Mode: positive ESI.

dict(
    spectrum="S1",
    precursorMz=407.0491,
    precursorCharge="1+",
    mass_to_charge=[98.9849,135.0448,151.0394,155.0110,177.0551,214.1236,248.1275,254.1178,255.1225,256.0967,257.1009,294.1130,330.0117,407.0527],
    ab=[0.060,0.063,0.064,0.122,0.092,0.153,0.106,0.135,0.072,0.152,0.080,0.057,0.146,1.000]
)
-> No confident match or formula. tR 12.6 min.

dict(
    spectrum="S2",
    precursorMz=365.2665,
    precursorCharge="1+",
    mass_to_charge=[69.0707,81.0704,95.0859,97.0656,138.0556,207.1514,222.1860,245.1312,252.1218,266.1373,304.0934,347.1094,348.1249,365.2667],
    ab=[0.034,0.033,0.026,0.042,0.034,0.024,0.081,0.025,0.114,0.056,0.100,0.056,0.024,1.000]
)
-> By mass alone: 138.0556 C7H8NO2+, 97.0656 C6H9O+, 95.0859 C7H11+, 81.0704 C6H9+, 69.0707 C5H9+. tR 12.6 min.

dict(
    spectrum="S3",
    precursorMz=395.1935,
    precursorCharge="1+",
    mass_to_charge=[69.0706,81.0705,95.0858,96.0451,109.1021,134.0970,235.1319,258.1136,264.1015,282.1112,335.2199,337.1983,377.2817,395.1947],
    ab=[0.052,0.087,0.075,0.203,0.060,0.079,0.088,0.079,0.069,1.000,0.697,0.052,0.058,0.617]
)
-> By mass alone: 134.0970 C9H12N+, 109.1021 C8H13+, 96.0451 C5H6NO+, 95.0858 C7H11+, 81.0705 C6H9+, 69.0706 C5H9+. tR 12.6 min.

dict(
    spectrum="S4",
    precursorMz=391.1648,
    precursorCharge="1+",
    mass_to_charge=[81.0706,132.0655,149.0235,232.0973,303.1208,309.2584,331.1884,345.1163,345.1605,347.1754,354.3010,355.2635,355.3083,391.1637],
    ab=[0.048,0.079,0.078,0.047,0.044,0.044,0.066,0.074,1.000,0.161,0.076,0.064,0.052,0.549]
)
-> Neutral losses: CH2O2 to 345.1605. Formula candidates: C15H27N4O6S+ (53% of fragment height). tR 12.6 min.

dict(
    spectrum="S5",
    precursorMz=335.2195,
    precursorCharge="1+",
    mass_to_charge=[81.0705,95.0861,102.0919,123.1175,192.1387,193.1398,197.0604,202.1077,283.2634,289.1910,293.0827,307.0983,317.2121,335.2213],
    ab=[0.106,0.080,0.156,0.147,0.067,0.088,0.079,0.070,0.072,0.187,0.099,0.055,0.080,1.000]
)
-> By mass alone: 123.1175 C9H15+, 102.0919 C5H12NO+, 95.0861 C7H11+, 81.0705 C6H9+. tR 12.6 min.

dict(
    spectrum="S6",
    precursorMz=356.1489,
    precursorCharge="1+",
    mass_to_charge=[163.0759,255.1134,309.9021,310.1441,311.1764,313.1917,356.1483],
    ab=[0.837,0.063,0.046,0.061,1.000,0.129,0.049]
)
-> Tentative composition C20H22NO5+. tR 12.6 min.

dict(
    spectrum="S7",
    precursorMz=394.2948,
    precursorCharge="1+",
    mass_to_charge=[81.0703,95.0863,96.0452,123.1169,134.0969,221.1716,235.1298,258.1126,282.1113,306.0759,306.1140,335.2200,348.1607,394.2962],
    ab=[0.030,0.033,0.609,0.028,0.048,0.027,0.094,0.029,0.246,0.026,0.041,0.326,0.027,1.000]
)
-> By mass alone: 134.0969 C9H12N+, 96.0452 C5H6NO+, 95.0863 C7H11+. tR 12.6 min.

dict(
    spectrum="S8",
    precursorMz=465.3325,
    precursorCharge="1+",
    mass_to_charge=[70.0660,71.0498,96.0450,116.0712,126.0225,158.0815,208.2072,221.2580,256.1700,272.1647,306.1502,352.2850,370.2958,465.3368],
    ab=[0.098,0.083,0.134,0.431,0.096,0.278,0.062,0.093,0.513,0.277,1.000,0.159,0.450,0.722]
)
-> By mass alone: 158.0815 C7H12NO3+, 116.0712 C5H10NO2+, 96.0450 C5H6NO+, 71.0498 C4H7O+, 70.0660 C4H8N+. tR 12.6 min.

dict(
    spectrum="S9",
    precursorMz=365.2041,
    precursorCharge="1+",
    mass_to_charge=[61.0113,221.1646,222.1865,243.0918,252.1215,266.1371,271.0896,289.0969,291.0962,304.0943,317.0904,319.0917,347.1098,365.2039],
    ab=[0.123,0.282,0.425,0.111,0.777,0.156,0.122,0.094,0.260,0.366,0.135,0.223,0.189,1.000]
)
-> Unknown. tR 12.7 min.

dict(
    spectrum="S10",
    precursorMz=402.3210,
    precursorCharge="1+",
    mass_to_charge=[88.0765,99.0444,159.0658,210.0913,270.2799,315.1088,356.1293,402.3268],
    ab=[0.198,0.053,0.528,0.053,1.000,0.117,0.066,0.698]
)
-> Neutral losses: C5H8O4 to 270.2799. Formula candidates: C22H44NO5+ (54% of fragment height). Top candidate: [M+H]+ of C22H43NO5. Under C22H44NO5+: fragments: 270.2799 C17H36NO+, 159.0658 C7H11O4+, 99.0444 C5H7O2+, 88.0765 C4H10NO+. tR 12.7 min.

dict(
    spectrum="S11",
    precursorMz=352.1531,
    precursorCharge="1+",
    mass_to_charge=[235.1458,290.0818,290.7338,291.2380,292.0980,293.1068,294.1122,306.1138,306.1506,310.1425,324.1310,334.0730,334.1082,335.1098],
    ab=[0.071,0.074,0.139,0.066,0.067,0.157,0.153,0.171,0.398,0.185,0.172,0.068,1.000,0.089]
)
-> Neutral losses: C2H6O to 306.1138. tR 12.7 min.

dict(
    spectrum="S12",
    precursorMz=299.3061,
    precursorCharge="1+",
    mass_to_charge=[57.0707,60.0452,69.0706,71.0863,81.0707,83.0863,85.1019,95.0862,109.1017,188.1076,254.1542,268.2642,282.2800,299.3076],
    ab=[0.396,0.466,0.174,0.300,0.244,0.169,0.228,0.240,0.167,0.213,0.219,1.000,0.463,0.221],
    annotation=["C4H9+","C2H6NO+","C5H9+","C5H11+","C6H9+","C6H11+","C6H13+","C7H11+","C8H13+","","","C17H34NO+","C18H36NO+","C18H39N2O+ (precursor)"]
)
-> Likely formula C18H38N2O ([M+H]+, ion C18H39N2O+). tR 12.7 min.

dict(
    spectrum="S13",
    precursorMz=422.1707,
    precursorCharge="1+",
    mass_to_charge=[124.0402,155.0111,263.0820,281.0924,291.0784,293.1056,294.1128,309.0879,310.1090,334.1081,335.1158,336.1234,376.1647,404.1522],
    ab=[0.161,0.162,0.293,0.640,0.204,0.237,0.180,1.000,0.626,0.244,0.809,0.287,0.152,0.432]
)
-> By mass alone: 124.0402 C6H6NO2+. tR 12.7 min.

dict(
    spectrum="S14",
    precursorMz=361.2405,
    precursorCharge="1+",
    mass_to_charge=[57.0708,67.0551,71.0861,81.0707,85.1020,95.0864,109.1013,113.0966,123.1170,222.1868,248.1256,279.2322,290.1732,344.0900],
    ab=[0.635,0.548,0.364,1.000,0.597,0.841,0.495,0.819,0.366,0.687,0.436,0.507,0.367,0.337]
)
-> By mass alone: 123.1170 C9H15+, 113.0966 C7H13O+, 109.1013 C8H13+, 95.0864 C7H11+, 85.1020 C6H13+, 81.0707 C6H9+, 71.0861 C5H11+. Formula candidates: C19H37O4S+ (54% of fragment height). tR 12.7 min.

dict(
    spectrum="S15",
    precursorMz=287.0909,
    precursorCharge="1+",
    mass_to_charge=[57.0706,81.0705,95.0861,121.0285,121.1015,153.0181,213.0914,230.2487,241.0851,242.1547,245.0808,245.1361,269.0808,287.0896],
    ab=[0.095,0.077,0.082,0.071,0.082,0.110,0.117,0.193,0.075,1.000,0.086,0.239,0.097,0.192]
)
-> Neutral losses: C2H2O3 to 213.0914. By mass alone: 121.1015 C9H13+, 121.0285 C7H5O2+, 95.0861 C7H11+, 81.0705 C6H9+, 57.0706 C4H9+. tR 12.7 min.

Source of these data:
Source given for the study: cereal vinegar sediment (food)
Mass spectrometer: Q Exactive HF-X
Sample: extract: 80% methanol; method: positive mode, HSS T3, Q Exactive HF-X; material: cereal vinegar sediment
Dataset: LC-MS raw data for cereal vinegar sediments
